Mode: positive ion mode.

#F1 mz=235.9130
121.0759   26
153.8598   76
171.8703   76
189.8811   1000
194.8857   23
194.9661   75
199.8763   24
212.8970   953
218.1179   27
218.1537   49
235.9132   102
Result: Reads as inorganic or metal-containing ion. Confidence 0.80. RT = 361 s

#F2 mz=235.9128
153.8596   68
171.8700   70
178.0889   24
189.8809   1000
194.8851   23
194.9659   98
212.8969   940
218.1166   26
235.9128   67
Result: Reads as inorganic or metal-containing ion. Confidence 0.80. RT = 221 s

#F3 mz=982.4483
87.0442   97 [C4H7O2+]
155.0702   1000 [C8H11O3+]
173.0810   95 [C8H13O4+]
191.0916   29
241.1069   140 [C12H17O5+]
259.1182   125 [C12H19O6+]
327.1436   38
345.1542   98 [C16H25O8+]
431.1915   45 [C20H31O10+]
Result: Ion C44H72NO23+, likely [M+NH4]+ of C44H68O23; structure open. Confidence 0.87. RT = 392 s.
Candidates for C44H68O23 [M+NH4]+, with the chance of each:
  0.20 CC(O)CC(=O)OC(C)CC(=O)OC(C)CC(=O)OC(C)CC(=O)OC(C)CC(=O)OC(C)CC(=O)OC(C)CC(=O)OC(C)CC(=O)OC(C)CC(=O)OC(C)CC(=O)OC(C)CC(=O)O (in silico)
  0.80 something else

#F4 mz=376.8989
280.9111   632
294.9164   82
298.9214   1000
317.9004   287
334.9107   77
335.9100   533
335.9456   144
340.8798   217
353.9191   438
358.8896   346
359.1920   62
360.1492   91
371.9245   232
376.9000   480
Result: Reads as inorganic or metal-containing ion. Confidence 0.80. RT = 216 s

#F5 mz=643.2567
89.0598   111 [C4H9O2+]
133.0858   80 [C6H13O3+]
177.1120   28 [C8H17O4+]
195.0627   252 [C8H12NaO4+]
213.0736   112 [C8H14NaO5+]
281.0995   458 [C12H18NaO6+]
299.1098   107 [C12H20NaO7+]
367.1362   275 [C16H24NaO8+]
385.1466   126 [C16H26NaO9+]
453.1730   123 [C20H30NaO10+]
471.1840   84 [C20H32NaO11+]
539.2097   62 [C24H36NaO12+]
557.2231   55 [C26H37O13+]
643.2559   1000 [C28H44NaO15+ precursor]
Result: [M+Na]+ of C28H44O15; a weak lead is CC(O)CC(=O)OC(C)CC(=O)OC(C)CC(=O)OC(C)CC(=O)OC(C)CC(=O)OC(C)CC(=O)OC(C)CC(=O)O or something close to it. Confidence 0.52. RT = 289 s.
Candidates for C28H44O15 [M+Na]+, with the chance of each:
  0.46 CC(O)CC(=O)OC(C)CC(=O)OC(C)CC(=O)OC(C)CC(=O)OC(C)CC(=O)OC(C)CC(=O)OC(C)CC(=O)O
  0.54 something else

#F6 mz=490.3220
87.0441   107 [C4H7O2+]
89.0598   996 [C4H9O2+]
95.0855   38
100.1123   53
103.0754   1000 [C5H11O2+ (*CCOCCOC)]
131.0698   37
133.0860   667 [C6H13O3+]
147.1013   369 [C7H15O3+ (*CCOCCOCCOC)]
177.1120   242 [C8H17O4+]
283.1736   41
341.2130   32
449.1735   40
473.2992   207
Result: [M+NH4]+ of C21H44O11, probably COCCOCCOCCOCCOCCOCCOCCOCCOCCOCCO. Confidence 0.75. RT = 268 s.
Candidates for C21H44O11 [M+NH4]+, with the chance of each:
  0.75 COCCOCCOCCOCCOCCOCCOCCOCCOCCOCCO
  0.25 something else

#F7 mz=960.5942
87.0441   266 [C4H7O2+]
89.0597   1000 [C4H9O2+ (*CCOCCO)]
107.0704   21
117.0911   42 [C6H13O2+]
131.0704   45 [C6H11O3+]
133.0858   598 [C6H13O3+ (*CCOCCOCCO)]
175.0966   38
177.1118   124 [C8H17O4+ (*CCOCCOCCOCCO)]
221.1382   21
Result: [M+NH4]+ of C42H86O22, probably OCCOCCOCCOCCOCCOCCOCCOCCOCCOCCOCCOCCOCCOCCOCCOCCOCCOCCOCCOCCOCCO. Class: Organooxygen compounds. Confidence 0.77. RT = 319 s.
Candidates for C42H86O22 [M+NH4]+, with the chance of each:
  0.77 OCCOCCOCCOCCOCCOCCOCCOCCOCCOCCOCCOCCOCCOCCOCCOCCOCCOCCOCCOCCOCCO
  0.23 something else

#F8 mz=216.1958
81.0700   281 [C6H9+]
83.0857   452 [C6H11+]
95.0855   259 [C7H11+]
97.0649   274 [C6H9O+]
97.1013   349 [C7H13+]
107.0856   312 [C8H11+]
111.0806   182 [C7H11O+]
121.1011   289 [C9H13+]
125.0961   160
128.1432   156 [C8H18N+]
163.1481   1000 [C12H19+]
181.1586   504 [C12H21O+]
198.0009   806
198.1852   329 [C12H24NO+]
Result: Ion C12H26NO2+, likely [M+H]+ of C12H25NO2; structure open. Confidence 0.86. RT = 388 s.
Candidates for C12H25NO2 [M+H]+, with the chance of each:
  0.16 12-hydroxydodecanamide, NC(=O)CCCCCCCCCCCO
  0.04 12-Aminododecanoic acid, NCCCCCCCCCCCC(=O)O
  0.80 something else

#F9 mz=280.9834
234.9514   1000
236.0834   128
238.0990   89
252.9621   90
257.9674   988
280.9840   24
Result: Reads as inorganic or metal-containing ion. Confidence 0.80. RT = 375 s

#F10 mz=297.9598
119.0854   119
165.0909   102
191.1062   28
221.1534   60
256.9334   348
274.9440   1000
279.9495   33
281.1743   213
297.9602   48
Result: No confident match or formula. RT = 377 s

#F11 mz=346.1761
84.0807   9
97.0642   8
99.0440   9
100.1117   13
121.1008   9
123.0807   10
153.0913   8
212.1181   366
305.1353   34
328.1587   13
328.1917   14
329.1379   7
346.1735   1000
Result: Ranked ion formulas (unconfirmed): C18H24N3O4+ (56% of fragment height). The first would be C18H23N3O4 as [M+H]+. RT = 323 s

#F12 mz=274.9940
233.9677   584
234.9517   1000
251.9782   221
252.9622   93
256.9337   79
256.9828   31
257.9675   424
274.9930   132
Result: Reads as inorganic or metal-containing ion. Confidence 0.80. RT = 239 s

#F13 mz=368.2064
245.1535   153 [C16H21O2+]
263.1646   146 [C16H23O3+]
269.1537   124 [C18H21O2+]
273.1491   99 [C17H21O3+]
287.1639   205 [C18H23O3+]
291.1595   120 [C17H23O4+]
305.1745   200 [C18H25O4+]
309.1709   241
315.1593   240 [C19H23O4+]
333.1332   185
333.1696   494 [C19H25O5+]
351.1446   202
351.1816   1000
368.2079   689 [C19H30NO6+ precursor]
Result: Ion C19H30NO6+, likely [M+NH4]+ of C19H26O6; structure open. Confidence 0.95. RT = 210 s

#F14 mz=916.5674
87.0441   259 [C4H7O2+]
89.0598   1000 [C4H9O2+]
107.0704   33
117.0910   36
131.0704   67 [C6H11O3+]
133.0859   610 [C6H13O3+]
175.0966   41 [C8H15O4+]
177.1121   170 [C8H17O4+]
Result: [M+NH4]+ of C40H82O21; a weak lead is OCCOCCOCCOCCOCCOCCOCCOCCOCCOCCOCCOCCOCCOCCOCCOCCOCCOCCOCCOCCO or something close to it. Class: Organooxygen compounds. Confidence 0.52. RT = 314 s.
Candidates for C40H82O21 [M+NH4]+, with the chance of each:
  0.45 OCCOCCOCCOCCOCCOCCOCCOCCOCCOCCOCCOCCOCCOCCOCCOCCOCCOCCOCCOCCO
  0.55 something else

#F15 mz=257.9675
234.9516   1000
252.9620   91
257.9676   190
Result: Reads as inorganic or metal-containing ion. Confidence 0.65. RT = 316 s

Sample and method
Source given for the study: environmental samples
Instrument: Q Exactive
Preparation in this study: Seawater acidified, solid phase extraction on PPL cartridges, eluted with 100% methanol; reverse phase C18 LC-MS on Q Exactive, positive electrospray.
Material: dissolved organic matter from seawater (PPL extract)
Extract: solid phase extraction (PPL), methanol
Method: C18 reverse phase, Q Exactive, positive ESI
Project: Lab ETNP 2017 and 2018
